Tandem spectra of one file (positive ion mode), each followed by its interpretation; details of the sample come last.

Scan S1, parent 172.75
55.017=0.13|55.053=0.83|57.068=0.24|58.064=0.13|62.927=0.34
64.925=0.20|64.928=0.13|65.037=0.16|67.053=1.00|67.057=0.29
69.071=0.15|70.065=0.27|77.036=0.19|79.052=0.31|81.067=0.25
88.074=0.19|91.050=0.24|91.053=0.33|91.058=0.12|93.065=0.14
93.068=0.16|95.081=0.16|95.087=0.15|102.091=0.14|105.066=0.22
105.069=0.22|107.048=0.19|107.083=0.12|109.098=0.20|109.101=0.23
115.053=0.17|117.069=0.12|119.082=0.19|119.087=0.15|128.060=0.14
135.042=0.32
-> Formula: undetermined. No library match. RT 16.7 min.

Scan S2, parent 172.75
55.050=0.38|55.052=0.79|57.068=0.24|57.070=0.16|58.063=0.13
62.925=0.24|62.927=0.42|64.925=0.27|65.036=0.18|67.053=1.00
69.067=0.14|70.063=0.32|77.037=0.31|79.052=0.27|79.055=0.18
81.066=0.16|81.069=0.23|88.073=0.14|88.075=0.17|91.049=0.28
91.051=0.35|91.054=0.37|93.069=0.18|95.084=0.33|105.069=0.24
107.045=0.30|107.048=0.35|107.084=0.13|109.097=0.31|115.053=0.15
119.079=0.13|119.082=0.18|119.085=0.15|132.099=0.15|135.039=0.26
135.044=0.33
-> Formula: undetermined. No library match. RT 16.7 min.

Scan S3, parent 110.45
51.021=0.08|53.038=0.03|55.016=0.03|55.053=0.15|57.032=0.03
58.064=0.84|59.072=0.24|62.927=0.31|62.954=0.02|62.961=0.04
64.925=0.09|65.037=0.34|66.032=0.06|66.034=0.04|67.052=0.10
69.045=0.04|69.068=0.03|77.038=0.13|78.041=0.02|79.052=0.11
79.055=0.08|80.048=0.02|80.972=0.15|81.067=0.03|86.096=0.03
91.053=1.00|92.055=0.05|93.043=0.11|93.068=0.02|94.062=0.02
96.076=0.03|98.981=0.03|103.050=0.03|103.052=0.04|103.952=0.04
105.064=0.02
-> Formula: undetermined. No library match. RT 16.7 min.

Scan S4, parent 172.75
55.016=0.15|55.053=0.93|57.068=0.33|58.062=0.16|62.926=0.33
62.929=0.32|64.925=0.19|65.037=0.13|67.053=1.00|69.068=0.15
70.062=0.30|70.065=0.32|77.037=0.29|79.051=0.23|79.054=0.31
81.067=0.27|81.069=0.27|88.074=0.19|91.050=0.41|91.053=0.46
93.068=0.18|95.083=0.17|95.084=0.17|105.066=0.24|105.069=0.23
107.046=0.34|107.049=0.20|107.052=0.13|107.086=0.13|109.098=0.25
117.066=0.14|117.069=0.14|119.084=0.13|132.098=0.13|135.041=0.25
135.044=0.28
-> Formula: undetermined. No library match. RT 16.7 min.

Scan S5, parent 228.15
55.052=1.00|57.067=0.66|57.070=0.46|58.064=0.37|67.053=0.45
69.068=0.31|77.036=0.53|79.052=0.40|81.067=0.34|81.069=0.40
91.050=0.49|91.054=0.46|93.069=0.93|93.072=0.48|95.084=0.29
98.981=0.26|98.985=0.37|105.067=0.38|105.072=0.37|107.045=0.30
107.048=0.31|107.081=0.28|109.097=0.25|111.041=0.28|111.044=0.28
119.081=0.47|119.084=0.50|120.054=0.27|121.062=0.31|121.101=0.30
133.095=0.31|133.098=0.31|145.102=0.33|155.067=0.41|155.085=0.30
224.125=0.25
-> Fragments with one fitting formula: 107.081 C3H11N2O2+, 91.054 C7H7+, 81.069 C6H9+. Commonly read as 91.054 (benzyl or tropylium), though other structures fit. Formula: undetermined. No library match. RT 16.7 min.

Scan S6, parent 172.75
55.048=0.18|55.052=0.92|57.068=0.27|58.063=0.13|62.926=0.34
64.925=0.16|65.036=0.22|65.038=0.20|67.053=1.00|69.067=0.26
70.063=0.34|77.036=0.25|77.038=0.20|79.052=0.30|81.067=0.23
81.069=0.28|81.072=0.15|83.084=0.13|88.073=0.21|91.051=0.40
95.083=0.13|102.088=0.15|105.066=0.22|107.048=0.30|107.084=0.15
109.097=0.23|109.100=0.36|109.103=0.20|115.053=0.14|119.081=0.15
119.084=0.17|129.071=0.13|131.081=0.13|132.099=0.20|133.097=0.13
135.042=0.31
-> Formula: undetermined. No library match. RT 16.7 min.

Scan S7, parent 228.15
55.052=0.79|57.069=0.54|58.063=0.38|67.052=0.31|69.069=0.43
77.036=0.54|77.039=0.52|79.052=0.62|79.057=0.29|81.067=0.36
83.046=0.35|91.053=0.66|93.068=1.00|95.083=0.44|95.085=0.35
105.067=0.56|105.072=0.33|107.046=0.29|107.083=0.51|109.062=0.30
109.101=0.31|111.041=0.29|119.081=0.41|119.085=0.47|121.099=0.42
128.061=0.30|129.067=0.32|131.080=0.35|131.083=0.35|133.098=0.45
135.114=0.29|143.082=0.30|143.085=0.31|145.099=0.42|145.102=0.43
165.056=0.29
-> Fragments with one fitting formula: 143.085 C11H11+, 119.085 C9H11+, 109.101 C8H13+, 95.085 C7H11+. Formula: undetermined. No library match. RT 16.7 min.

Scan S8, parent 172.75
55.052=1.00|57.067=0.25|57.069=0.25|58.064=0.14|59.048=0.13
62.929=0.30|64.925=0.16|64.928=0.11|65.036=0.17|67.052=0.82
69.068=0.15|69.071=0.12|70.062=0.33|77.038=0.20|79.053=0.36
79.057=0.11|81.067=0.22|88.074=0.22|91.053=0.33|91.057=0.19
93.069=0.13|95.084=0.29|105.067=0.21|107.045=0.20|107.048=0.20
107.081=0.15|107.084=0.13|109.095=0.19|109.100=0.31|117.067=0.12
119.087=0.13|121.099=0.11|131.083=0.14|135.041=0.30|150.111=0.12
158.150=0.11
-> Formula: undetermined. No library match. RT 16.8 min.

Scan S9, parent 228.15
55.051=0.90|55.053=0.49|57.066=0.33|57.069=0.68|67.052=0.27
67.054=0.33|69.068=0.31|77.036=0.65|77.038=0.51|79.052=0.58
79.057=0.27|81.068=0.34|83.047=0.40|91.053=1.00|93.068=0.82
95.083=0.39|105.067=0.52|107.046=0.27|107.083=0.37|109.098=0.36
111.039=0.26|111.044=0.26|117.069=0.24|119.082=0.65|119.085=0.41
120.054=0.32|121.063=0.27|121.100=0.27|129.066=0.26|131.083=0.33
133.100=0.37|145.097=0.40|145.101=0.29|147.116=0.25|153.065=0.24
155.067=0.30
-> Fragments with one fitting formula: 119.085 C9H11+, 77.038 C6H5+, 67.054 C5H7+. Formula: undetermined. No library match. RT 16.8 min.

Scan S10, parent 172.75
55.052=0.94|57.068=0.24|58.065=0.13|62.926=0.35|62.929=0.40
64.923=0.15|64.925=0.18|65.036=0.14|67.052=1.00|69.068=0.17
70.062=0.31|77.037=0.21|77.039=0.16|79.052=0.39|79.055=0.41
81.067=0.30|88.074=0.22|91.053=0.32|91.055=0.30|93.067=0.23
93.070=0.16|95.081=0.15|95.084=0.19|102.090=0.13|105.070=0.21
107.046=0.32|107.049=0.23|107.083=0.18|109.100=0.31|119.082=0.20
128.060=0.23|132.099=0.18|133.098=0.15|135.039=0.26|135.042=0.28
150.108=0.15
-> Formula: undetermined. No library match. RT 16.8 min.

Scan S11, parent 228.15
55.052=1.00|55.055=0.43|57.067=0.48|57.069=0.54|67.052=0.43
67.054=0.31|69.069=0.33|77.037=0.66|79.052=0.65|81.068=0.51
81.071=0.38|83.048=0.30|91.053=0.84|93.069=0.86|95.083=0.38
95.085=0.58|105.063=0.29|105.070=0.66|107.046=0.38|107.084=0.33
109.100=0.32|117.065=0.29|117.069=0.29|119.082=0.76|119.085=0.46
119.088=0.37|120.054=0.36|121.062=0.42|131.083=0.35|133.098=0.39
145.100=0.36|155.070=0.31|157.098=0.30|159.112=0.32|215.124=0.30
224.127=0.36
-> Fragments with one fitting formula: 105.070 C8H9+, 95.085 C7H11+, 67.054 C5H7+. Formula: undetermined. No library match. RT 16.8 min.

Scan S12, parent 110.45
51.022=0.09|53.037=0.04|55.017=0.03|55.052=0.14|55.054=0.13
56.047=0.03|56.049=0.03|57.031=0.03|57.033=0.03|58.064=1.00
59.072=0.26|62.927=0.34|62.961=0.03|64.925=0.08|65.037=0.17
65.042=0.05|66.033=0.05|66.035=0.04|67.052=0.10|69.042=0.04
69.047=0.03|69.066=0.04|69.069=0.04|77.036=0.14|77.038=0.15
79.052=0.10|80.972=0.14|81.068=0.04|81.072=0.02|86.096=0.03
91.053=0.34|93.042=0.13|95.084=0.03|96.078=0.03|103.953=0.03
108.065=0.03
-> Formula: undetermined. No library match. RT 16.8 min.

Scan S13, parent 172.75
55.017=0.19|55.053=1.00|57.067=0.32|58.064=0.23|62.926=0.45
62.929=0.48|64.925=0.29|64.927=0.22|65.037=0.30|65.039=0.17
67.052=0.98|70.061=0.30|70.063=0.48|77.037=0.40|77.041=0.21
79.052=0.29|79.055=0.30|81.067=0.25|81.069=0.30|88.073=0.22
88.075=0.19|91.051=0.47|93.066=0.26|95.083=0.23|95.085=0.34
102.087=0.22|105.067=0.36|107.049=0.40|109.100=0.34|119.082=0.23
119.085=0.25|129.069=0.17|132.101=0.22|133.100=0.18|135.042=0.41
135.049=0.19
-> Formula: undetermined. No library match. RT 16.8 min.

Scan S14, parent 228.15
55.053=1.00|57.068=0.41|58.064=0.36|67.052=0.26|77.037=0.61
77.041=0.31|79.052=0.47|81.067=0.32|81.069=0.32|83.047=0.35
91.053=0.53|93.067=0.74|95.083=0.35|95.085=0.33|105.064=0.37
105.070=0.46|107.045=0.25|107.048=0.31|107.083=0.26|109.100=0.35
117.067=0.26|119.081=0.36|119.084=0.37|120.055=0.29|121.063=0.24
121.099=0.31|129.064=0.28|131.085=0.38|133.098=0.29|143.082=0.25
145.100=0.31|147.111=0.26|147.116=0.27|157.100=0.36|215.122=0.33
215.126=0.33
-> Fragments with one fitting formula: 120.055 C6H6N3+, 105.070 C8H9+, 95.085 C7H11+. Formula: undetermined. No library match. RT 16.8 min.

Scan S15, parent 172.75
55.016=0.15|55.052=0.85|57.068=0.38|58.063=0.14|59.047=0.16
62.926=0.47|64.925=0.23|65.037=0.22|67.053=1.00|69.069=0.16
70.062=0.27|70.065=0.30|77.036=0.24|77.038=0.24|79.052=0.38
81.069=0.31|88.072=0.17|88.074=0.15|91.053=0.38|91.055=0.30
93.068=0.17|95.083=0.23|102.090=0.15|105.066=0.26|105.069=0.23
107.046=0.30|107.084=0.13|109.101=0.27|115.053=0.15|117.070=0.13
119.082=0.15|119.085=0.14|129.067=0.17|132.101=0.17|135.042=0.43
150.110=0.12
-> Formula: undetermined. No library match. RT 16.8 min.

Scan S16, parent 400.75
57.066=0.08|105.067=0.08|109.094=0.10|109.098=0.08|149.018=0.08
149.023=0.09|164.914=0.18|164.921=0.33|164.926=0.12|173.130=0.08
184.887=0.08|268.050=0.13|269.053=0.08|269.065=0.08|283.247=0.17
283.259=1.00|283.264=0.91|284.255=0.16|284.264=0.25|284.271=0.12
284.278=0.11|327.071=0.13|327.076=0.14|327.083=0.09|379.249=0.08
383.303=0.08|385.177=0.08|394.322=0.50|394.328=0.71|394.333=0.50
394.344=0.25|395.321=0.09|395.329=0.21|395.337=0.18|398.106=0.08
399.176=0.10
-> Formula: undetermined. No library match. RT 16.8 min.

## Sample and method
Species named by the depositors: Water
Study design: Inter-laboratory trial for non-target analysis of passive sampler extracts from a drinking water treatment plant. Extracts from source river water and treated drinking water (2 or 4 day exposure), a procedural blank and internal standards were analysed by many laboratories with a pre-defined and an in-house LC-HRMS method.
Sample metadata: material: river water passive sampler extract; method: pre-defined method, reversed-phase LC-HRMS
